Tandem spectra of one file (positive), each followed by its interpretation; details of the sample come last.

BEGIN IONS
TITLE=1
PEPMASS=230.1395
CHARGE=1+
57.0705 4 C4H9+
65.9391 4
95.0857 6 C7H11+
109.1010 6 C8H13+
124.0869 4 C6H10N3+
136.9592 3
148.0869 25 C8H10N3+
148.0982 3
164.9828 4
230.1398 100 C12H16N5+ (precursor)
END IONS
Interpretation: Ion C12H16N5+, likely [M+H]+ of C12H15N5; structure open. This scan alone may not settle the call. Confidence 0.77. tR 308 s.

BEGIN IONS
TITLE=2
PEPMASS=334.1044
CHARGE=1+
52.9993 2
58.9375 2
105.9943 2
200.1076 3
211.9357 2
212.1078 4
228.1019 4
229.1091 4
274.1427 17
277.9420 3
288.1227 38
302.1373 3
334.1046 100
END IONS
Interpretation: The ion is C18H17NNaO4+. This ion alone may not settle the call. tR 289 s.

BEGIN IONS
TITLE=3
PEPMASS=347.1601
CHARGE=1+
80.9479 8
256.0602 25
274.0706 100 C14H12NO5+
275.0743 9
302.1015 8 C16H16NO5+
END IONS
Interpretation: Best ion formula, uncertain: C18H23N2O5+. This ion alone may not settle the call. Confidence 0.59. tR 282 s.

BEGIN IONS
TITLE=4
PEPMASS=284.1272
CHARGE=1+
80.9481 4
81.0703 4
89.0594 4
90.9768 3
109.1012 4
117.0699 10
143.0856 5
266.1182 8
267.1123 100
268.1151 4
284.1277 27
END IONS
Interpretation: Best ion formula, uncertain: C17H18NO3+. This spectrum alone may not be enough to confirm it. Some main peaks are unassigned, so the spectrum may be mixed. tR 306 s.

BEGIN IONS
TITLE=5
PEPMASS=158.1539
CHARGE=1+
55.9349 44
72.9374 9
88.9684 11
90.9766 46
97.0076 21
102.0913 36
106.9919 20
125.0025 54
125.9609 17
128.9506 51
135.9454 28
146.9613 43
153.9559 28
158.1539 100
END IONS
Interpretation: Ion C9H20NO+, likely [M+H]+ of C9H19NO; structure open. Some main peaks are unassigned, so the spectrum may be mixed. tR 268 s.

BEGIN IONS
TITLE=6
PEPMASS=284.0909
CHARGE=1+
80.9479 9
81.0697 4 C6H9+
90.9768 4
109.1011 5
114.0922 4
197.0121 6
226.0936 4
252.0657 6 C15H10NO3+
270.0755 100 C15H12NO4+
271.0791 5
284.0907 26 C16H14NO4+ (precursor)
END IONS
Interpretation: Ion C16H14NO4+, likely [M+H]+ of C16H13NO4; structure open. This scan alone may not settle the call. Confidence 0.81. tR 282 s.

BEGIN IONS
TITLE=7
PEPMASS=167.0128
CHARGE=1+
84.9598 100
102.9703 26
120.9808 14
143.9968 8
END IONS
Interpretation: Reads as inorganic or metal-containing ion. Confidence 0.80. tR 293 s.

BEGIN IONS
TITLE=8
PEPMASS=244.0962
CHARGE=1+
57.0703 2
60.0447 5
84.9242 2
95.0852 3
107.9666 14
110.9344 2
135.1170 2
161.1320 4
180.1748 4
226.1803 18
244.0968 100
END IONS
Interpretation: Fragments with one fitting formula: 135.1170 C10H15+, 95.0852 C7H11+, 60.0447 C2H6NO+, 57.0703 C4H9+. tR 269 s.

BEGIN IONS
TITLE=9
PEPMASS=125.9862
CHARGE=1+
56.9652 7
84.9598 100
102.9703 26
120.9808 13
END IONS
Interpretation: Reads as calcium adduct ion (CaC3H4NO2+). Confidence 0.65. tR 286 s.

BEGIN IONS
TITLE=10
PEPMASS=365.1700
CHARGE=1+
74.0858 3
85.0848 4
90.9767 13
109.1261 4
131.1313 4
146.9817 46 C2H5NaO4P+
247.0692 8 C8H17NaO5P+
265.0810 29 C8H19NaO6P+
271.0314 4
299.8348 4
311.8021 4
324.0841 56
365.1692 100 C14H31NaO7P+ (precursor)
END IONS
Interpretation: Ion C14H31NaO7P+, likely [M+Na]+ of C14H31O7P; structure open. This ion alone may not settle the call. Confidence 0.91. tR 282 s.

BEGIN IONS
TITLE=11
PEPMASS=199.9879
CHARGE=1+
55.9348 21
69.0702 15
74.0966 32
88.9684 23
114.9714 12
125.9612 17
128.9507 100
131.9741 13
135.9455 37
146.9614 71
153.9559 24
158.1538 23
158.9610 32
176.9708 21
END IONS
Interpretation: Reads as inorganic or metal-containing ion. Confidence 0.80. tR 287 s.

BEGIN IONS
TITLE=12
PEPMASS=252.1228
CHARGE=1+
57.0135 3
59.0496 6 C3H7O+
95.0853 4 C7H11+
96.0694 4
107.0854 5 C8H11+
147.1079 4
179.1870 4
196.0603 77 C9H10NO4+
224.0920 81 C11H14NO4+
252.1230 100 C13H18NO4+ (precursor)
END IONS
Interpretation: [M+H]+ of C13H17NO4; best candidate, uncertain: CCOC(=O)c1cc(C(=O)OCC)c(C)nc1C. Confidence 0.68. tR 300 s.
Structure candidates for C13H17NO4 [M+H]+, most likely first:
CCOC(=O)c1cc(C(=O)OCC)c(C)nc1C: 68%
something else: 32%

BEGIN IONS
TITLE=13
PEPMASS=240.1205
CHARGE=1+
59.0494 14 C3H7O+
73.0286 14 C3H5O2+
81.0699 44 C6H9+
89.0598 32 C4H9O2+
95.0854 48 C7H11+
103.0755 13 C5H11O2+
105.0332 15 C7H5O+
107.0855 11 C8H11+
121.1013 19 C9H13+
133.0863 16 C6H13O3+
163.0742 13 C10H11O2+
183.9884 36
223.1687 11
240.1206 100 C10H19NNaO4+ (precursor)
END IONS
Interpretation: Ion C10H19NNaO4+, likely [M+Na]+ of C10H19NO4; structure open. This scan alone may not settle the call. Confidence 0.72. tR 293 s.

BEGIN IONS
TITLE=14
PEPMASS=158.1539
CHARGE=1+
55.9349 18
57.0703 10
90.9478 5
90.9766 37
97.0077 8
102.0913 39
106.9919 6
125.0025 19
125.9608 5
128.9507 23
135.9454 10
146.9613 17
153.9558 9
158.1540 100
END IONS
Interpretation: Ion C9H20NO+, likely [M+H]+ of C9H19NO; structure open. tR 299 s.

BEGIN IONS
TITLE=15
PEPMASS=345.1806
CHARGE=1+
241.2352 6
268.0965 100 C16H14NO3+
269.1000 9
286.1068 61 C16H16NO4+
287.1102 6
298.1066 28
299.1100 13
300.1223 14 C17H18NO4+
316.1177 21
317.1212 9
END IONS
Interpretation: Best ion formula, uncertain: C19H25N2O4+. Confidence 0.86. tR 297 s.
Structure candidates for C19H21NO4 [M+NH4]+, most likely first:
CC(C)OC(=O)c1cc2cc3c4c(c2oc1=O)CCCN4CCC3: 43%
something else: 57%

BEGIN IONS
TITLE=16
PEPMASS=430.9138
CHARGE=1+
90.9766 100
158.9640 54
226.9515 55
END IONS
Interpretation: Reads as inorganic or metal-containing ion. Confidence 0.80. tR 303 s.

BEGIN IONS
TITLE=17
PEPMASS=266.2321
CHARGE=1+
57.0704 6 C4H9+
59.0496 100 C3H7O+
98.9840 4
115.1116 12 C7H15O+
129.9877 4
173.1533 11 C10H21O2+
210.0909 5
249.2056 4
END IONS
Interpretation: [M+NH4]+ of C13H28O4; a weak lead is Tri(propylene glycol) butyl ether, CCCCOCC(C)OCC(C)OCC(C)O or something close to it. Likely class: Organooxygen compounds. Confidence 0.55. tR 276 s.
Structure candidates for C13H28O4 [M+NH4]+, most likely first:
Tri(propylene glycol) butyl ether, CCCCOCC(C)OCC(C)OCC(C)O: 37%
3-[3-(3-butoxypropoxy)propoxy]propan-1-ol, CCCCOCCCOCCCOCCCO: 14%
something else: 49%

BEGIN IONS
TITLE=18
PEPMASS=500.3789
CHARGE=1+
57.0340 8 C3H5O+
59.0496 100 C3H7O+
117.0910 46 C6H13O2+
175.1328 15 C9H19O3+
233.1751 7 C12H25O4+
447.3454 4
END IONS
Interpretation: Likely PPG (8), CC(O)COC(C)COC(C)COC(C)COC(C)COC(C)COC(C)COC(C)CO (C24H50O9, [M+NH4]+). Likely class: Organooxygen compounds. Confidence 0.72. tR 272 s.
Structure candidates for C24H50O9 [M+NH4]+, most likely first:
PPG (8), CC(O)COC(C)COC(C)COC(C)COC(C)COC(C)COC(C)COC(C)CO: 72%
CC(O)COC(C)COC(C)COC(C)COCC(C)OCC(C)OCC(C)OCC(C)O: 6%
something else: 22%

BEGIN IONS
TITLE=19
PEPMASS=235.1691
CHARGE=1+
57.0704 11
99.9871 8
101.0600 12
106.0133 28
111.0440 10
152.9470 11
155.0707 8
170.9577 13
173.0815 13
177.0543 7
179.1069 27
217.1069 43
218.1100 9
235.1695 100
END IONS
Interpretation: Ion C15H23O2+, likely [M+H]+ of C15H22O2; structure open. tR 293 s.

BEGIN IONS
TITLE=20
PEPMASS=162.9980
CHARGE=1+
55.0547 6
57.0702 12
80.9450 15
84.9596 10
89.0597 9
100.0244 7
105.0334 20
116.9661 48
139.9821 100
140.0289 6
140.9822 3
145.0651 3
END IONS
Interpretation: Reads as inorganic or metal-containing ion. Confidence 0.80. tR 272 s.

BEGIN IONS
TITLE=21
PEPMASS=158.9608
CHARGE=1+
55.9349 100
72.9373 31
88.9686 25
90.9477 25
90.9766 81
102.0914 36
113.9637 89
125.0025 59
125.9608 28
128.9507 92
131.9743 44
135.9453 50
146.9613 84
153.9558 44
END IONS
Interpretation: Reads as inorganic or metal-containing ion. Confidence 0.80. tR 266 s.

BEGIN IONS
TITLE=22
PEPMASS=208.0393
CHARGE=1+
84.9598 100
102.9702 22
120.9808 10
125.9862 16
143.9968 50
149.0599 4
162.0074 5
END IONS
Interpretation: Reads as calcium adduct ion (CaC7H10N3O2+). Confidence 0.80. tR 283 s.

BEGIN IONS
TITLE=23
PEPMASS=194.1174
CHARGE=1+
58.0656 13 C3H8N+
59.0495 2
89.0598 3
107.0490 3 C7H7O+
135.0440 48 C8H7O2+
136.0472 2
138.0661 7
141.9701 1
170.9730 3
194.1175 100 C11H16NO2+ (precursor)
END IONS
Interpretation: [M]+ of C11H16NO2; best candidate, uncertain: (4-carboxyphenyl)methyl-trimethylazanium, C[N+](C)(C)Cc1ccc(C(=O)O)cc1. Confidence 0.55. tR 284 s.
Structure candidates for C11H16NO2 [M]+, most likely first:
(4-carboxyphenyl)methyl-trimethylazanium, C[N+](C)(C)Cc1ccc(C(=O)O)cc1: 55%
(3-carboxyphenyl)methyl-trimethylazanium, C[N+](C)(C)Cc1cccc(C(=O)O)c1: 6%
something else: 39%

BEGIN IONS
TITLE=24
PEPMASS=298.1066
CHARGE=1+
56.9919 2
95.0853 3 C7H11+
101.0602 3 C5H9O2+
140.0889 2
210.0912 5 C14H12NO+
212.1072 5 C14H14NO+
232.9284 3
233.1988 3
250.9380 4
266.0811 27 C16H12NO3+
284.0918 25 C16H14NO4+
298.1066 100 C17H16NO4+ (precursor)
END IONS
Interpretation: Best ion formula, uncertain: C17H16NO4+. This ion alone may not settle the call. Confidence 0.89. tR 292 s.

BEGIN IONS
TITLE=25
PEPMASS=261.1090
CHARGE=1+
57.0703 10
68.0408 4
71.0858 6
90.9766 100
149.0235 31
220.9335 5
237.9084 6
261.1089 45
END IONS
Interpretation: Reads as inorganic or metal-containing ion. Confidence 0.80. tR 269 s.

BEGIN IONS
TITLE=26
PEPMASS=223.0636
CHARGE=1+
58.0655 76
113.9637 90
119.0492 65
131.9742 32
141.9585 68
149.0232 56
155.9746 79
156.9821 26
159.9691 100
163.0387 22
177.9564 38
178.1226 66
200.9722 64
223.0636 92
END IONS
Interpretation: Fragments with one fitting formula: 58.0655 C3H8N+. tR 277 s.

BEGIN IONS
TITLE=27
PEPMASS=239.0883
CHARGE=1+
59.0495 7 C3H7O+
89.0599 29 C4H9O2+
90.9765 6
105.0335 19 C7H5O+
123.0802 5 C8H11O+
127.8626 3
133.0857 5 C6H13O3+
133.1018 4
135.1170 4
163.0749 23 C10H11O2+
209.8948 4
225.0096 3
234.9605 4
239.0891 100 C10H16NaO5+ (precursor)
END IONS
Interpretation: Ion C10H16NaO5+, likely [M+Na]+ of C10H16O5; structure open. This ion alone may not settle the call. Confidence 0.75. tR 267 s.

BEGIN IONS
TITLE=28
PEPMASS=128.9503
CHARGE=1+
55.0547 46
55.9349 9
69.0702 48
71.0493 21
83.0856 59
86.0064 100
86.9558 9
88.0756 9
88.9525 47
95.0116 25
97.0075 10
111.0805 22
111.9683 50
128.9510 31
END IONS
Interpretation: Best ion formula, uncertain: C2H3Cl2O2+. This spectrum alone may not be enough to confirm it. Some main peaks are unassigned, so the spectrum may be mixed. tR 270 s.

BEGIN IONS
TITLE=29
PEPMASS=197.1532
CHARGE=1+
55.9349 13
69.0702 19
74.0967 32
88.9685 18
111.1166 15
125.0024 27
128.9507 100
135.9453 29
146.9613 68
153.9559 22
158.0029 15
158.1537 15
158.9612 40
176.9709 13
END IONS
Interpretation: Best ion formula, uncertain: C12H21O2+. This spectrum alone may not be enough to confirm it. Some main peaks are unassigned, so the spectrum may be mixed. tR 270 s.

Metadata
Mass spectrometer: Q Exactive
Run type: standard
Material: standard mix
Method: C18 RP UHPLC positive, Q Exactive
Project: Neurogerm Core buffer-stored samples.
Repository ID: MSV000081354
